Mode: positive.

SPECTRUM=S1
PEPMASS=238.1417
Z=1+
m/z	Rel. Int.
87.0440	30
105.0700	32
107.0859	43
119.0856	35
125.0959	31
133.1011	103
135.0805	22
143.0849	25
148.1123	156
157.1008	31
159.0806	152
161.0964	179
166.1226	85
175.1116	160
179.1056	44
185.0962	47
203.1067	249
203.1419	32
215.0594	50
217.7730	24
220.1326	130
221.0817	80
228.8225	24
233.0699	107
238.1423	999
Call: Tentative composition C11H21NNaO3+. This ion alone may not settle the call. Observed at 166 s.

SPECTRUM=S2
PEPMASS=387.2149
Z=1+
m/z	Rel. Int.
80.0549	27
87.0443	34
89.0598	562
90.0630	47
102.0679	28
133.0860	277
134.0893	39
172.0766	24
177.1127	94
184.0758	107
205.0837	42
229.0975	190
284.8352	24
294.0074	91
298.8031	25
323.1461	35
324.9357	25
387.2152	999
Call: Low-mass fragments fit 89.0598 C4H9O2+, 87.0443 C4H7O2+. Possible markers: 89.0598 (polyethylene glycol unit). Observed at 167 s.

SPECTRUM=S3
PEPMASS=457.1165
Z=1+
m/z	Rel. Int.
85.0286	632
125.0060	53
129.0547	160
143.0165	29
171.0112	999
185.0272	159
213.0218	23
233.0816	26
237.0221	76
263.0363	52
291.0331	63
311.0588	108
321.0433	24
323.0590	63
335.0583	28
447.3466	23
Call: Neutral losses: C6H10O4 to 311.0588. Low-mass fragments fit 85.0286 C4H5O2+. Tentative formulas, best first: C20H25O10S+ (score 0.38, explains 97%). Observed at 170 s.

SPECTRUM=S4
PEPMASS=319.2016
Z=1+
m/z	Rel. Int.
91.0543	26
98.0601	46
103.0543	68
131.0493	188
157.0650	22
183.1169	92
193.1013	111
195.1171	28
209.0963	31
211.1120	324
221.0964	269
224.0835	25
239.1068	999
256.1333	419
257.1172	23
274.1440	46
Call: Tentative composition C18H27N2O3+. Some main peaks are unassigned, so the spectrum may be mixed. Observed at 172 s.

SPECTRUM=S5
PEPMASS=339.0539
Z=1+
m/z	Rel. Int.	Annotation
124.0518	33
205.0320	41	C11H9O2S+
218.0035	94
228.9954	29
229.0501	48	C13H9O4+
233.0271	423	C12H9O3S+
235.0067	79	C11H7O4S+
245.0460	55	C13H9O5+ (C2H6O2S lost)
245.9985	55
247.0063	27
250.0295	30
259.0058	35
261.0217	926	C13H9O4S+ (C2H6O3 lost)
262.0294	124	C13H10O4S+•
263.0014	76	C12H7O5S+ (C3H8O2 lost)
273.0394	96	C14H9O6+ (CH6OS lost)
275.0374	43	C14H11O4S+ (CH2O2 + H2O lost)
277.0161	44	C13H9O5S+ (C2H6O2 lost)
278.0243	697	C13H10O5S+•
289.0164	326	C14H9O5S+ (CH6O2 lost)
290.0240	112	C14H10O5S+•
290.9959	86	C13H7O6S+ (C2H8O lost)
291.0324	91	C14H11O5S+ (CH4O2 lost)
292.0400	120	C14H12O5S+•
293.0478	961	C14H13O5S+ (CH2O2 lost)
306.0192	745	C14H10O6S+•
307.0263	118	C14H11O6S+ (CH4O lost)
320.0354	95
321.0429	999	C15H13O6S+ (H2O lost)
322.0507	397	C15H14O6S+•
339.0540	715	precursor
Call: Tentative composition C15H15O7S+. Observed at 174 s.
Candidates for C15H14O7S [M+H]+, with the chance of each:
  Incarxanthone B, COC(=O)C1(O)c2c(oc3cccc(O)c3c2=O)CC(S)C1O: 37%
  Preussochromone A, COC(=O)C1(O)c2c(oc3cccc(O)c3c2=O)SC(C)C1O: 14%
  other: 49%

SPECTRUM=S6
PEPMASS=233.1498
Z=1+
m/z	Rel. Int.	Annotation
86.0967	75	C5H12N+
102.0915	766	C5H12NO+
104.0708	74	C4H10NO2+
104.1072	39
126.0915	56	C7H12NO+
130.0867	32
143.1309	20
147.0767	26
154.1229	240	C9H16NO+ (CH5NO3 lost)
156.1380	27
169.1464	172
170.1546	36
172.1335	999	C9H18NO2+ (CH3NO2 lost)
187.1570	579
233.1501	288	precursor
Call: C10H21N2O4+; most likely C10H20N2O4 as [M+H]+. No structure assigned. Class: Carboxylic acids and derivatives. Observed at 174 s.

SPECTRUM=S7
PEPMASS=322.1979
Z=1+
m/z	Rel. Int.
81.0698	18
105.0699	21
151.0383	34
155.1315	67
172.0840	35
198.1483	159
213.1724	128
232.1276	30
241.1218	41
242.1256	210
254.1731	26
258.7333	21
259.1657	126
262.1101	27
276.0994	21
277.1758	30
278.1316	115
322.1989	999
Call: Neutral losses: CH3NO to 277.1758. Low-mass fragments fit 105.0699 C8H9+, 81.0698 C6H9+. Tentative formulas, best first: C13H28N3O6+ (score 0.15, explains 67%). Observed at 177 s.

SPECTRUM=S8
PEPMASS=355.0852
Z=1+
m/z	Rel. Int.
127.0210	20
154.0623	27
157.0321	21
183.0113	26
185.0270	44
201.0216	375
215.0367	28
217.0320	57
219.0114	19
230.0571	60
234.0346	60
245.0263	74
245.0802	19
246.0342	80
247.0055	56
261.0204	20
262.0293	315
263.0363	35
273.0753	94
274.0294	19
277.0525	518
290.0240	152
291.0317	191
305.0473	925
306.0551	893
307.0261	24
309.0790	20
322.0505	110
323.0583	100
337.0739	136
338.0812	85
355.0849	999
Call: Neutral losses: H2O to 337.0739, CH4O to 323.0583. Tentative formulas, best first: C16H19O7S+ (score 0.85, explains 97%). The first would be C16H18O7S as [M+H]+. If C16H19O7S+: main product ions: 337.0739 C16H17O6S+, 323.0583 C15H15O6S+, 305.0473 C15H13O5S+, 291.0317 C14H11O5S+, 277.0525 C14H13O4S+, 273.0753 C15H13O5+, 245.0263 C13H9O3S+, 217.0320 C12H9O2S+, 201.0216 C8H9O4S+, 185.0270 C8H9O3S+. Observed at 177 s.

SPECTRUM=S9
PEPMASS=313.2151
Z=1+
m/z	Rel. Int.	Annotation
81.0700	497	C6H9+
85.0650	283	C5H9O+
93.0699	106	C7H9+
95.0491	102	C6H7O+
95.0855	323	C7H11+
99.0805	408	C6H11O+
107.0855	218	C8H11+
109.1013	317	C8H13+
113.0959	251	C7H13O+
129.0700	121	C10H9+
131.0858	101	C10H11+
139.1120	293	C9H15O+
143.0858	544	C11H11+
145.0654	219	C10H9O+
151.1119	101	C10H15O+
153.1275	221	C10H17O+
154.0628	105
155.0856	999	C12H11+
157.0655	617	C11H9O+
157.1011	277	C12H13+
159.0805	321	C11H11O+
167.0851	105	C13H11+
169.1011	326	C13H13+
171.0804	807	C12H11O+
173.0070	302
181.1019	369	C14H13+
195.1172	386	C15H15+
207.1170	309
209.0967	96
211.1121	119	C15H15O+
221.1324	242
225.1276	105	C16H17O+ (C5H12O lost)
248.9006	277
266.9108	117
295.2059	287	C21H27O+ (H2O lost)
313.2175	97	precursor
Call: Tentative composition C21H29O2+. Observed at 178 s.

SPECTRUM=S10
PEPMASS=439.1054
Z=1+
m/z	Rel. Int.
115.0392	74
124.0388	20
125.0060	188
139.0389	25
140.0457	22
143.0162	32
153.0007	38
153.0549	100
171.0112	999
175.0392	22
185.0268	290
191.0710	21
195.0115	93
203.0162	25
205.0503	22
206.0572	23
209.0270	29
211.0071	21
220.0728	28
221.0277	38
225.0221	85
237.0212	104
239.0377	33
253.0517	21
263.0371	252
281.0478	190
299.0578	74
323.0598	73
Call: Low-mass fragments fit 115.0392 C5H7O3+. Tentative formulas, best first: C20H23O9S+ (score 0.47, explains 100%). Observed at 178 s.

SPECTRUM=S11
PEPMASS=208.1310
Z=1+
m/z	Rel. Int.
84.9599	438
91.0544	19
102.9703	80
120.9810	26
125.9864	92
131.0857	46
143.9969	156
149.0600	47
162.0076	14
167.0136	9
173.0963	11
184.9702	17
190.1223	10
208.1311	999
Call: The ion is C10H19NNaO2+. This ion alone may not settle the call. Observed at 179 s.

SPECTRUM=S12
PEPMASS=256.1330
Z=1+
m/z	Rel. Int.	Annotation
86.0966	31
95.0854	22
98.0601	62	C5H8NO+
109.1014	70	C8H13+
125.0961	24
139.0756	61	C8H11O2+
143.0816	189
155.0855	181	C12H11+
165.0911	26
167.0857	70	C13H11+ (C3H7NO2 lost)
171.0808	119	C12H11O+ (C4H7NO lost)
183.0806	76	C13H11O+ (C3H7NO lost)
183.1169	26
183.1494	28
193.1014	244	C15H13+ (CH5NO2 lost)
193.1581	20
196.0882	60
200.1072	22
211.1121	999	C15H15O+ (CH3NO lost)
211.1442	388
211.1677	32
213.1008	24
214.1060	83
221.0960	26
221.1536	23
224.0829	26
232.9281	28
239.1068	262	C16H15O2+ (NH3 lost)
256.1313	227	precursor
Call: Tentative composition C16H18NO2+. Observed at 180 s.

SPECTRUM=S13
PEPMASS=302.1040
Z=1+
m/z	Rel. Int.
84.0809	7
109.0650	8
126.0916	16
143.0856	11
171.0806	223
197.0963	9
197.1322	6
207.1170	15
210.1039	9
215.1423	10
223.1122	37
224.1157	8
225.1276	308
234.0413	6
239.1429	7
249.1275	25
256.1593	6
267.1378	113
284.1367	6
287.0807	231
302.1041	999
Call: Tentative composition C12H17N5NaOS+. This ion alone may not settle the call. Observed at 181 s.

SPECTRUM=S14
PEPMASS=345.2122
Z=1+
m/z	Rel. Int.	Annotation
81.0700	17	C6H9+
83.0493	11	C5H7O+
93.0698	11	C7H9+
95.0853	11	C7H11+
109.1014	37	C8H13+
123.0804	10	C8H11O+
125.0964	10	C8H13O+
127.1117	31	C8H15O+
137.0962	114	C9H13O+
143.0851	11	C11H11+
151.1123	11	C10H15O+
155.0854	17	C12H11+
155.1066	10	C9H15O2+
159.0809	49	C11H11O+
164.0681	125
169.1228	35	C10H17O2+
171.0805	137	C12H11O+
181.0766	18	C12H9N2+
187.0745	28	C12H11O2+
195.1175	14
197.0969	10
204.1351	11	C8H18N3O3+
211.1119	46	C13H13N3+•
218.1162	33	C13H16NO2+
223.1118	108
225.1284	10
232.1310	10
239.1436	16
291.1744	30
300.1493	9
309.1822	53
317.1182	50
327.1957	38
328.0259	12
335.1286	28
345.2157	999	precursor
Call: Tentative composition C15H29N4O5+. This spectrum alone may not be enough to confirm it. Observed at 185 s.

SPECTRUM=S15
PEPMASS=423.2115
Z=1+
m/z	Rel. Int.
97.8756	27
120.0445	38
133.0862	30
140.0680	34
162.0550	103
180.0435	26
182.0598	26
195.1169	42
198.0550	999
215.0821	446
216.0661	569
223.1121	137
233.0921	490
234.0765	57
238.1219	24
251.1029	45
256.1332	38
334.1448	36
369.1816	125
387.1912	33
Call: Neutral losses: 3 H2O to 369.1816. Tentative formulas, best first: C21H31N2O7+ (score 0.08, explains 95%). Observed at 187 s.

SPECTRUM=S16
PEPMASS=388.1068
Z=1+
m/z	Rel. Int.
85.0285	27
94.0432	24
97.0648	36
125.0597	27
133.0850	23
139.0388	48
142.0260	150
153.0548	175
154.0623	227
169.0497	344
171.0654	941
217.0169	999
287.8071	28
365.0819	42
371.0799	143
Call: Neutral losses: NH3 to 371.0799. Tentative formulas, best first: C16H22NO8S+ (score 0.71, explains 91%); C19H19ClN3O4+ (score 0.09, explains 91%). The first would be C16H18O8S as [M+NH4]+. If C16H22NO8S+: peaks explained: 371.0799 C16H19O8S+, 217.0169 C8H9O5S+, 171.0654 C8H11O4+, 169.0497 C8H9O4+, 153.0548 C8H9O3+, 139.0388 C7H7O3+. Observed at 187 s.

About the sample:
Sample origin: Amycolatopsis
Mass spectrometer: Q-Exactive
Preparation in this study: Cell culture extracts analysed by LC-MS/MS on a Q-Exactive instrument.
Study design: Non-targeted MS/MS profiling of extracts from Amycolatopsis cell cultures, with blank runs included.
Method: Q-Exactive LC-MS/MS
Material: cell culture extract
Project: Amycolatopsis Extracts
